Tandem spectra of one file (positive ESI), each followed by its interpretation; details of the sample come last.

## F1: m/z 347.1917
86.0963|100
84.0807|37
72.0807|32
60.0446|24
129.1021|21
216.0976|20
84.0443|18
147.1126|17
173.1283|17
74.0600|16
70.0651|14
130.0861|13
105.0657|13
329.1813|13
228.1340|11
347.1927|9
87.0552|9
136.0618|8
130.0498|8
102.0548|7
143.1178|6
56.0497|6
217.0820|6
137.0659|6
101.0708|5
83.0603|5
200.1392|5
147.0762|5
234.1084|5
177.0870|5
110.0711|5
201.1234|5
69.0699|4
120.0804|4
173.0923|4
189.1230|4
[M+H]+ of C14H26N4O6; a weak lead is Ser-Gln-Ile, CCC(C)C(NC(=O)C(CCC(N)=O)NC(=O)C(N)CO)C(=O)O or something close to it. Likely class: Carboxylic acids and derivatives. Confidence 0.52. tR 44 s.
Peak formulas, by exact mass: m/z 56.0497 C3H6N+; m/z 60.0446 C2H6NO+; m/z 69.0699 C5H9+; m/z 70.0651 C4H8N+; m/z 72.0807 C4H10N+; m/z 74.0600 C3H8NO+; m/z 83.0603 C4H7N2+; m/z 84.0443 C4H6NO+; m/z 84.0807 C5H10N+; m/z 86.0963 C5H12N+; m/z 87.0552 C3H7N2O+; m/z 101.0708 C4H9N2O+; m/z 102.0548 C4H8NO2+; m/z 105.0657 C3H9N2O2+; m/z 110.0711 C5H8N3+; m/z 120.0804 C8H10N+; m/z 129.1021 C6H13N2O+; m/z 130.0498 C5H8NO3+; m/z 130.0861 C6H12NO2+; m/z 143.1178 C7H15N2O+; m/z 147.0762 C5H11N2O3+; m/z 147.1126 C6H15N2O2+; m/z 173.0923 C7H13N2O3+ (C7H14N2O3 lost); m/z 173.1283 C8H17N2O2+ (C6H10N2O4 lost); m/z 177.0870 C6H13N2O4+ (C8H14N2O2 lost); m/z 189.1230 C8H17N2O3+ (C6H10N2O3 lost); m/z 200.1392 C9H18N3O2+ (C5H9NO4 lost); m/z 201.1234 C9H17N2O3+ (C5H10N2O3 lost); m/z 216.0976 C8H14N3O4+ (C6H13NO2 lost); m/z 217.0820 C8H13N2O5+ (C6H14N2O lost); m/z 228.1340 C10H18N3O3+ (C4H9NO3 lost); m/z 234.1084 C8H16N3O5+ (C6H11NO lost); m/z 329.1813 C14H25N4O5+ (H2O lost); m/z 347.1927 precursor
Candidates for C14H26N4O6 [M+H]+, with the chance of each: Ser-Gln-Ile, CCC(C)C(NC(=O)C(CCC(N)=O)NC(=O)C(N)CO)C(=O)O: 0.13; Ser-Gln-Leu, CC(C)CC(NC(=O)C(CCC(N)=O)NC(=O)C(N)CO)C(=O)O: 0.10; something else: 0.77

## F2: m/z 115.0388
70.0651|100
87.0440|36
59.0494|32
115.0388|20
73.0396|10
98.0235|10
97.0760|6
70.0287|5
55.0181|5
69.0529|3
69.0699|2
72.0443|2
Precursor loses CO to 87.0440. By mass alone: 87.0440 C4H7O2+, 73.0396 C2H5N2O+, 70.0287 C3H4NO+, 59.0494 C3H7O+. tR 51 s.

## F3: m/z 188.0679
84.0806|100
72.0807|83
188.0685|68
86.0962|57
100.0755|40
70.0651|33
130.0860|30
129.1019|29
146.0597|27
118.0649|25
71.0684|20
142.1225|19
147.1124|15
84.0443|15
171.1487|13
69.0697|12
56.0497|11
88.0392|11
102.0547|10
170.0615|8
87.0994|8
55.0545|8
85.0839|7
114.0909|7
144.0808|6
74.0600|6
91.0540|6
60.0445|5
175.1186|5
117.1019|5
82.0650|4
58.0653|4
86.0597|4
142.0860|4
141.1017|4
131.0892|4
Tentative composition C9H11NNaO2+. Another ion of the same compound would help confirm this. Confidence 0.89. tR 39 s.
Peak formulas, by exact mass: m/z 55.0545 C4H7+ (C5H4NNaO2 lost); m/z 56.0497 C3H6N+ (C6H5NaO2 lost); m/z 58.0653 C3H8N+ (C6H3NaO2 lost); m/z 60.0445 C2H6NO+ (C7H5NaO lost); m/z 69.0697 C5H9+ (C4H2NNaO2 lost); m/z 70.0651 C4H8N+ (C5H3NaO2 lost); m/z 74.0600 C3H8NO+ (C6H3NaO lost); m/z 82.0650 C5H8N+ (C4H3NaO2 lost); m/z 84.0443 C4H6NO+ (C5H5NaO lost); m/z 84.0806 C5H10N+ (C4HNaO2 lost); m/z 86.0597 C4H8NO+ (C5H3NaO lost); m/z 88.0392 C3H6NO2+ (C6H5Na lost); m/z 91.0540 C7H7+ (C2H4NNaO2 lost); m/z 100.0755 C5H10NO+ (C4HNaO lost); m/z 102.0547 C4H8NO2+ (C5H3Na lost); m/z 118.0649 C8H8N+ (CH3NaO2 lost); m/z 146.0597 C9H8NO+ (H3NaO lost); m/z 188.0685 precursor

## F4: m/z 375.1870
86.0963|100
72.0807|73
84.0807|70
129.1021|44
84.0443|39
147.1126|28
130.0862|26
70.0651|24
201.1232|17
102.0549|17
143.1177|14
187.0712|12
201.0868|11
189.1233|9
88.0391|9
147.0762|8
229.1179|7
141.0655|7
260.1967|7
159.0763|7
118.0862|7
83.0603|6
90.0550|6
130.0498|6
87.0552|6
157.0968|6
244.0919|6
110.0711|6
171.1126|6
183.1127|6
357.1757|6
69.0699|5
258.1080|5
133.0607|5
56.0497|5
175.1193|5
[M+H]+ of C15H26N4O7; a weak lead is Asn-Glu-Ile, CCC(C)C(NC(=O)C(CCC(=O)O)NC(=O)C(N)CC(N)=O)C(=O)O or something close to it. Confidence 0.51. tR 45 s.
Peak formulas, by exact mass: m/z 56.0497 C3H6N+; m/z 69.0699 C5H9+; m/z 70.0651 C4H8N+; m/z 72.0807 C4H10N+; m/z 83.0603 C4H7N2+; m/z 84.0443 C4H6NO+; m/z 84.0807 C5H10N+; m/z 86.0963 C5H12N+; m/z 87.0552 C3H7N2O+; m/z 88.0391 C3H6NO2+; m/z 90.0550 C3H8NO2+; m/z 102.0549 C4H8NO2+; m/z 110.0711 C5H8N3+; m/z 118.0862 C5H12NO2+; m/z 129.1021 C6H13N2O+; m/z 130.0498 C5H8NO3+; m/z 130.0862 C6H12NO2+; m/z 133.0607 C4H9N2O3+; m/z 141.0655 C6H9N2O2+; m/z 143.1177 C7H15N2O+; m/z 147.0762 C5H11N2O3+; m/z 147.1126 C6H15N2O2+; m/z 157.0968 C7H13N2O2+; m/z 159.0763 C6H11N2O3+; m/z 171.1126 C8H15N2O2+; m/z 175.1193 C6H15N4O2+; m/z 183.1127 C9H15N2O2+ (C6H12N2O5 lost); m/z 187.0712 C7H11N2O4+ (C8H16N2O3 lost); m/z 189.1233 C8H17N2O3+ (C7H10N2O4 lost); m/z 201.0868 C8H13N2O4+ (C7H14N2O3 lost); m/z 201.1232 C9H17N2O3+ (C6H10N2O4 lost); m/z 229.1179 C10H17N2O4+ (C5H10N2O3 lost); m/z 244.0919 C9H14N3O5+ (C6H13NO2 lost); m/z 258.1080 C10H16N3O5+ (C5H11NO2 lost); m/z 260.1967 C12H26N3O3+ (C3HNO4 lost); m/z 357.1757 C15H25N4O6+ (H2O lost)

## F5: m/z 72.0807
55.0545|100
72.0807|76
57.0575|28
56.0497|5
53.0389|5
Ion formula C4H10N+; adduct and structure open. Possibly formed in the source. Confidence 1.00. tR 45 s.
Peak formulas, by exact mass: m/z 55.0545 C4H7+ (NH3 lost); m/z 56.0497 C3H6N+ (CH4 lost); m/z 72.0807 precursor

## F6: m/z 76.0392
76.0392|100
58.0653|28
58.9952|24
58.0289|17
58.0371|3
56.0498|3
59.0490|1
Ion formula C2H6NO2+; adduct and structure open. Possibly formed in the source. tR 50 s.

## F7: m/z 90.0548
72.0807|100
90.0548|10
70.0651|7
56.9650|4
Tentative composition C3H8NO2+. Much of the strong signal is not assigned to this ion. tR 44 s.

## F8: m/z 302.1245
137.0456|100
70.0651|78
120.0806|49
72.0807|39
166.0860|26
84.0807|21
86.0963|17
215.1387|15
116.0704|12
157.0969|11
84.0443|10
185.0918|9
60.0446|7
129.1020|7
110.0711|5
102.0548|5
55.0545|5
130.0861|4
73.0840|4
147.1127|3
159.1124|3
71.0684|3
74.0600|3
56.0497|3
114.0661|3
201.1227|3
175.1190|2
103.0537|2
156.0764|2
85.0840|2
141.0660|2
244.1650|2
Tentative composition C14H16N5O3+. Possibly formed in the source. Confidence 0.69. tR 43 s.
Peak formulas, by exact mass: m/z 55.0545 C4H7+; m/z 60.0446 C2H6NO+; m/z 70.0651 C4H8N+; m/z 72.0807 C4H10N+; m/z 84.0443 C4H6NO+; m/z 84.0807 C5H10N+; m/z 102.0548 C4H8NO2+; m/z 110.0711 C5H8N3+ (C9H8N2O3 lost); m/z 116.0704 C5H10NO2+ (C9H6N4O lost); m/z 120.0806 C8H10N+ (C6H6N4O3 lost); m/z 130.0861 C6H12NO2+ (C8H4N4O lost); m/z 137.0456 C5H5N4O+ (C9H11NO2 lost); m/z 166.0860 C9H12NO2+ (C5H4N4O lost); m/z 185.0918 C8H13N2O3+ (C6H3N3 lost)

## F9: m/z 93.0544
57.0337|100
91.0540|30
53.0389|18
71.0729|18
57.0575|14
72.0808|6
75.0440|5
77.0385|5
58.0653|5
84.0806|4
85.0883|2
[M+H]+ of C3H8O3, probably Glycerol, OCC(O)CO. Likely class: Organooxygen compounds. Confidence 0.80. tR 51 s.
Peak formulas, by exact mass: m/z 57.0337 C3H5O+ (2 H2O lost); m/z 75.0440 C3H7O2+ (H2O lost)
Candidates for C3H8O3 [M+H]+, with the chance of each: Glycerol, OCC(O)CO: 0.80; something else: 0.20

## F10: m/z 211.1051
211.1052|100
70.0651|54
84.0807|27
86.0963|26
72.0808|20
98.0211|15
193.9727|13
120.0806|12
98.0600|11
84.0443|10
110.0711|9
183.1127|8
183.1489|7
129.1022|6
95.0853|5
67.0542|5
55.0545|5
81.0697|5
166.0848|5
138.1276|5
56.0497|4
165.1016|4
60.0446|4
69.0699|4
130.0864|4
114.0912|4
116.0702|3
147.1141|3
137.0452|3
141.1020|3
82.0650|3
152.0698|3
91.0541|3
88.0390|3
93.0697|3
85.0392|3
Tentative composition C8H16N2NaO3+. Confidence 0.69. tR 40 s.
Peak formulas, by exact mass: m/z 55.0545 C4H7+ (C4H9N2NaO3 lost); m/z 56.0497 C3H6N+ (C5H10NNaO3 lost); m/z 60.0446 C2H6NO+ (C6H10NNaO2 lost); m/z 67.0542 C5H7+ (C3H9N2NaO3 lost); m/z 69.0699 C5H9+ (C3H7N2NaO3 lost); m/z 70.0651 C4H8N+ (C4H8NNaO3 lost); m/z 72.0808 C4H10N+ (C4H6NNaO3 lost); m/z 81.0697 C6H9+ (C2H7N2NaO3 lost); m/z 82.0650 C5H8N+ (C3H8NNaO3 lost); m/z 84.0443 C4H6NO+ (C4H10NNaO2 lost); m/z 84.0807 C5H10N+ (C3H6NNaO3 lost); m/z 85.0392 C3H5N2O+ (C5H11NaO2 lost); m/z 86.0963 C5H12N+ (C3H4NNaO3 lost); m/z 88.0390 C3H6NO2+ (C5H10NNaO lost); m/z 91.0541 C7H7+ (CH9N2NaO3 lost); m/z 93.0697 C7H9+ (CH7N2NaO3 lost); m/z 95.0853 C7H11+ (CH5N2NaO3 lost); m/z 98.0211 C2H5NNaO2+ (C6H11NO lost); m/z 98.0600 C5H8NO+ (C3H8NNaO2 lost); m/z 114.0912 C6H12NO+ (C2H4NNaO2 lost); m/z 116.0702 C5H10NO2+ (C3H6NNaO lost); m/z 120.0806 C8H10N+ (H6NNaO3 lost); m/z 129.1022 C6H13N2O+ (C2H3NaO2 lost); m/z 130.0864 C6H12NO2+ (C2H4NNaO lost); m/z 141.1020 C7H13N2O+ (CH3NaO2 lost); m/z 152.0698 C8H10NO2+ (H6NNaO lost); m/z 211.1052 precursor

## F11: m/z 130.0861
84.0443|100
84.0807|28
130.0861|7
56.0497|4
Tentatively Pipecolic acid, O=C(O)C1CCCCN1 (C6H11NO2, [M+H]+). Likely class: Carboxylic acids and derivatives. Confidence 0.69. tR 49 s.
Peak formulas, by exact mass: m/z 84.0443 C4H6NO+ (C2H6O lost); m/z 84.0807 C5H10N+ (CH2O2 lost); m/z 130.0861 precursor
Candidates for C6H11NO2 [M+H]+, with the chance of each: Pipecolic acid, O=C(O)C1CCCCN1: 0.69; something else: 0.31

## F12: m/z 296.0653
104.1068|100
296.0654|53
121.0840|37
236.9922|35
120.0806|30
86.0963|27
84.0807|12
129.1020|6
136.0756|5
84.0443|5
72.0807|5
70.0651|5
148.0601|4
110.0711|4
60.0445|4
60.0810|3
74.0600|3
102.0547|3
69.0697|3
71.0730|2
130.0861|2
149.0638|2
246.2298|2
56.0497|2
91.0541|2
[M+K]+ of C8H20NO6P, probably Glycero-3-phosphocholine, C[N+](C)(C)CCOP(=O)([O-])OCC(O)CO. Likely class: Glycerophospholipids. Confidence 0.87. tR 39 s.
Peak formulas, by exact mass: m/z 70.0651 C4H8N+; m/z 72.0807 C4H10N+; m/z 84.0443 C4H6NO+; m/z 84.0807 C5H10N+; m/z 86.0963 C5H12N+; m/z 104.1068 C5H14NO+ choline; m/z 120.0806 C8H10N+ (H10KO6P lost); m/z 136.0756 C8H10NO+ (H10KO5P lost); m/z 236.9922 C5H11KO6P+ (*CCOP(=O)([O-])OCC(O)CO); m/z 296.0654 precursor
Candidates for C8H20NO6P [M+K]+, with the chance of each: Glycero-3-phosphocholine, C[N+](C)(C)CCOP(=O)([O-])OCC(O)CO: 0.87; something else: 0.13

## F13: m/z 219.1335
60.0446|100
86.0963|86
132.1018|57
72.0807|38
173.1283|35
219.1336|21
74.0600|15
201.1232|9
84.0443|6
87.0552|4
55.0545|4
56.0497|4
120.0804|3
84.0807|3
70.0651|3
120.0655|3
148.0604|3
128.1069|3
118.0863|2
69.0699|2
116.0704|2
C9H19N2O4+; most likely C9H18N2O4 as [M+H]+. No structure assigned. Likely class: Carboxylic acids and derivatives. Confidence 1.00. tR 45 s.
Peak formulas, by exact mass: m/z 60.0446 C2H6NO+ (C7H13NO3 lost); m/z 72.0807 C4H10N+ (C5H9NO4 lost); m/z 74.0600 C3H8NO+ (C6H11NO3 lost); m/z 84.0443 C4H6NO+ (C5H13NO3 lost); m/z 86.0963 C5H12N+ (C4H7NO4 lost); m/z 87.0552 C3H7N2O+ (C6H12O3 lost); m/z 132.1018 C6H14NO2+ (C3H5NO2 lost); m/z 173.1283 C8H17N2O2+ (CH2O2 lost); m/z 201.1232 C9H17N2O3+ (H2O lost); m/z 219.1336 precursor
Candidates for C9H18N2O4 [M+H]+, with the chance of each: Serylleucine, CC(C)CC(NC(=O)C(N)CO)C(=O)O: 0.30; Ser-Ile, CCC(C)C(NC(=O)C(N)CO)C(=O)O: 0.13; something else: 0.57

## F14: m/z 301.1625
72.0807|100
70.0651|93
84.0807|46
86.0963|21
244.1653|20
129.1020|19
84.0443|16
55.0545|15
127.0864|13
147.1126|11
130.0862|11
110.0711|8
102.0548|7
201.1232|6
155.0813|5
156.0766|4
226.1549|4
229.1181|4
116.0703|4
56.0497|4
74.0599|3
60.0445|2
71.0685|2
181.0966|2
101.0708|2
By mass alone: 147.1126 C6H15N2O2+, 130.0862 C6H12NO2+, 129.1020 C6H13N2O+, 127.0864 C6H11N2O+, 110.0711 C5H8N3+, 102.0548 C4H8NO2+, 86.0963 C5H12N+, 84.0807 C5H10N+, 84.0443 C4H6NO+, 72.0807 C4H10N+, 70.0651 C4H8N+, 55.0545 C4H7+. Commonly read as 86.0963 (leucine or isoleucine immonium), 84.0807 (lysine or pipecolate immonium), 84.0443 (glutamate or glutamine fragment), though other structures fit. tR 41 s.

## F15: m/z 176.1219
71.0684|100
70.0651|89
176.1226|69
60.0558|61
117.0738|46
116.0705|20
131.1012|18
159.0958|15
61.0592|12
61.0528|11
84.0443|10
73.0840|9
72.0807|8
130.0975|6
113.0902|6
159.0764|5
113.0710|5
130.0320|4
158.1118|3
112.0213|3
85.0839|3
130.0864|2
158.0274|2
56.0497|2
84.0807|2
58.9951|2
Ion formula C6H15N4O2+; adduct and structure open. The selected precursor is its M+1 isotope peak. tR 41 s.

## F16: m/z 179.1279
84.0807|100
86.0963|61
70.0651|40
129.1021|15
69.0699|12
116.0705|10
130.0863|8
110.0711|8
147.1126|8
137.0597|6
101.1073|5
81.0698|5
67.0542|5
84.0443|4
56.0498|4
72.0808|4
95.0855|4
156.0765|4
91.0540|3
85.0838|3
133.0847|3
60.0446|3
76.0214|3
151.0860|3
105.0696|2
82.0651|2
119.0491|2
By mass alone: 147.1126 C6H15N2O2+, 110.0711 C5H8N3+, 101.1073 C5H13N2+, 86.0963 C5H12N+, 84.0807 C5H10N+, 70.0651 C4H8N+. Commonly read as 86.0963 (leucine or isoleucine immonium), 84.0807 (lysine or pipecolate immonium), 70.0651 (proline immonium), though other structures fit. tR 45 s.

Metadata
Sample origin: Mus musculus
Mass spectrometer: Q Exactive
Material: small intestine tissue
Time: 12 days post infection
Method: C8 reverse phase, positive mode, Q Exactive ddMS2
Setting: duodenum
Treatment: uninfected control
Distance from anus: 50 cm
Health: healthy
Dataset: Mice GIMap Small-Intestine Positive
